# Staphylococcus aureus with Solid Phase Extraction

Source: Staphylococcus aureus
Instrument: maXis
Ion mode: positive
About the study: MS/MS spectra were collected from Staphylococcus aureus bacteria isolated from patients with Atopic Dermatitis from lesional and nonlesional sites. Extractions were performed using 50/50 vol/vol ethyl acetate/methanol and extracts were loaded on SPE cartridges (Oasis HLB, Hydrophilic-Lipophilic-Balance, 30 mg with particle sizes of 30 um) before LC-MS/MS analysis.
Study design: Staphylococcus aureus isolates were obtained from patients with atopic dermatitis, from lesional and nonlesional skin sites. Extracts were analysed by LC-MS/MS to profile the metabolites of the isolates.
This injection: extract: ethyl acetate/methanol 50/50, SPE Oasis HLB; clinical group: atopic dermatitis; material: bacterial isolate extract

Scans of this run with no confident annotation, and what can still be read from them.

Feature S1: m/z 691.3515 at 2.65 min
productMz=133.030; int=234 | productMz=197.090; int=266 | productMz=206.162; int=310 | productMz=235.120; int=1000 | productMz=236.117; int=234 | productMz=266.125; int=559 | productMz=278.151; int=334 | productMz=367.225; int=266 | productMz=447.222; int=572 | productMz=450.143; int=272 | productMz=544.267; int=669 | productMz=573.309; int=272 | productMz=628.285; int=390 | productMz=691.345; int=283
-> Unknown.

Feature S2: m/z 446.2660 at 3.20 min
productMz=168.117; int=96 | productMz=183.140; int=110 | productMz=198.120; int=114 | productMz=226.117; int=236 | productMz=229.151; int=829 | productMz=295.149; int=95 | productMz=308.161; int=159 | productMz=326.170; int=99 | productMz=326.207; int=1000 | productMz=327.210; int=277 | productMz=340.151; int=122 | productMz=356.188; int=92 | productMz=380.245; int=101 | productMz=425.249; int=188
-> Not annotated.

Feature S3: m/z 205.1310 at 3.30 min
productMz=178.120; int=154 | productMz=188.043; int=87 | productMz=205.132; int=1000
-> Best ion formula, uncertain: C10H18N2NaO+. A better scan would help confirm this.
Fragment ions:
178.120 = C9H17NNaO+ (HCN lost)
205.132 = C10H18N2NaO+ precursor

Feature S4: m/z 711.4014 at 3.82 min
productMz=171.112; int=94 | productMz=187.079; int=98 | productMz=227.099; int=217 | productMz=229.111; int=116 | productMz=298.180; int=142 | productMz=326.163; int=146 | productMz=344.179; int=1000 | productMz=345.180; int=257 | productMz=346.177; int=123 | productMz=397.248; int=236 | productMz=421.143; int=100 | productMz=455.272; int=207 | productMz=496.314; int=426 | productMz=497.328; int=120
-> Not annotated.

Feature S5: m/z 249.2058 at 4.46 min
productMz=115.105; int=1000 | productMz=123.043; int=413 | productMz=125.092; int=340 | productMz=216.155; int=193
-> The ion is C13H29O4+. A better scan would help confirm this. Some main peaks are unassigned, so the spectrum may be mixed.

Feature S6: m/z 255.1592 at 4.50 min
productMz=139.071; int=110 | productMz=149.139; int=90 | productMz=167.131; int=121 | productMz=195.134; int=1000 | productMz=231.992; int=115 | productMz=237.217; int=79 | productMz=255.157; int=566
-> The ion is C14H23O4+. A better scan would help confirm this. Some main peaks are unassigned, so the spectrum may be mixed.

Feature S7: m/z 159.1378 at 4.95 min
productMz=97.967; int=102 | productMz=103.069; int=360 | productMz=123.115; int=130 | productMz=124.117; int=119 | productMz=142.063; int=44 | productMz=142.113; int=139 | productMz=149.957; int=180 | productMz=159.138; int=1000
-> Best ion formula, uncertain: C9H19O2+. A better scan would help confirm this.

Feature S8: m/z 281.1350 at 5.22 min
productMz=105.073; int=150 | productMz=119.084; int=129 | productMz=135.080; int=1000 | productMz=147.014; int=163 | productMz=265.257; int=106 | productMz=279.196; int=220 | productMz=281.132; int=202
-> The ion is C15H21O5+. A better scan would help confirm this.
Fragment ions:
119.084 = C9H11+
135.080 = C9H11O+
Candidates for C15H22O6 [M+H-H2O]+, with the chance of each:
Cc1ccc(C2OC(CO)C(O)C(C(O)CO)O2)cc1C: 0.09
Cc1ccc(C2OCC(O)C(C(O)C(O)CO)O2)cc1C: 0.05
other: 0.86
